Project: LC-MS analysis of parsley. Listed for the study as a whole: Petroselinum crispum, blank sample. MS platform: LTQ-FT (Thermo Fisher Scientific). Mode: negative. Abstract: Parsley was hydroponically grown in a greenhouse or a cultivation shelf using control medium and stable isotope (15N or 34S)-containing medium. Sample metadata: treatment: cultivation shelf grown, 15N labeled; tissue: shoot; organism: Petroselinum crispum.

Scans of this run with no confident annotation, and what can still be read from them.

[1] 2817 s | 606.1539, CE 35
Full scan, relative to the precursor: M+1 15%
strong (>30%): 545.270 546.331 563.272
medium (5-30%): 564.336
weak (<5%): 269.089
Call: Composition C28H29O15-; not identified further. What was isolated is the M+1 isotope of that ion.

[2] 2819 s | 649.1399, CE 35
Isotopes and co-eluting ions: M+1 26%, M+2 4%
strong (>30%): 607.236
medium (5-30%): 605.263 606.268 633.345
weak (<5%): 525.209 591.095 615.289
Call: Tentative composition C29H29O17-. This scan alone may not settle the call. Much of the strong signal is not assigned to this ion.

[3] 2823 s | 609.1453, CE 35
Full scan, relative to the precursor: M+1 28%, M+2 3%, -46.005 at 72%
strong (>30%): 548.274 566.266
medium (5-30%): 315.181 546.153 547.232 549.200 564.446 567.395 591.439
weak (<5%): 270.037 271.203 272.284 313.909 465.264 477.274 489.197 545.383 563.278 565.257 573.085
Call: Tentative composition C27H29O16-. Much of the strong signal is not assigned to this ion.

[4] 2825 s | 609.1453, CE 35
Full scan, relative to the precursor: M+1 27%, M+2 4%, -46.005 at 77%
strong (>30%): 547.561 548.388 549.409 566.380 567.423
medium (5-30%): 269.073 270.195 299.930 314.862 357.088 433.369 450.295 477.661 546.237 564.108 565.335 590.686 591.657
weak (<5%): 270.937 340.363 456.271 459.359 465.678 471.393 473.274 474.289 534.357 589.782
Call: Tentative composition C27H29O16-. Much of the strong signal is not assigned to this ion.

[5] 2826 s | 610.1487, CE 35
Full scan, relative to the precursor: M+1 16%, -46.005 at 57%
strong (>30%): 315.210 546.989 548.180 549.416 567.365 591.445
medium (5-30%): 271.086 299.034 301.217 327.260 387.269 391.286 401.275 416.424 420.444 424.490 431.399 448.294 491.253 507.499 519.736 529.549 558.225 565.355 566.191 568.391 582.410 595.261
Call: Tentative composition C27H29O16-. What was isolated is the M+1 isotope of that ion.

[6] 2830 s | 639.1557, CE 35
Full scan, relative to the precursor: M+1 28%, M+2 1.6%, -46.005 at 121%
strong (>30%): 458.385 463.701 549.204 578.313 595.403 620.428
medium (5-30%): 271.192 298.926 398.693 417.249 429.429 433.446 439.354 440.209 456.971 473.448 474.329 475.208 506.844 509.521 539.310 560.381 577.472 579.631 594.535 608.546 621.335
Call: Tentative composition C28H31O17-. Much of the strong signal is not assigned to this ion.

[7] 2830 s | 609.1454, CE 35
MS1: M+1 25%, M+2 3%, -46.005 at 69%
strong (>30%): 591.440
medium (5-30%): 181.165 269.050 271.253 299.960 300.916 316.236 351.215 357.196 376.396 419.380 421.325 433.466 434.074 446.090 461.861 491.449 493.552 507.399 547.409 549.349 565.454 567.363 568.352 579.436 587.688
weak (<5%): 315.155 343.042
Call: Tentative composition C27H29O16-. Much of the strong signal is not assigned to this ion.

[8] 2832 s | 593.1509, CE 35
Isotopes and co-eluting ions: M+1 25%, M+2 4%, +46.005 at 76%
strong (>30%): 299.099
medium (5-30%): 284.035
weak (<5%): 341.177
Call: Composition C27H29O15-; not identified further. This scan alone may not settle the call.
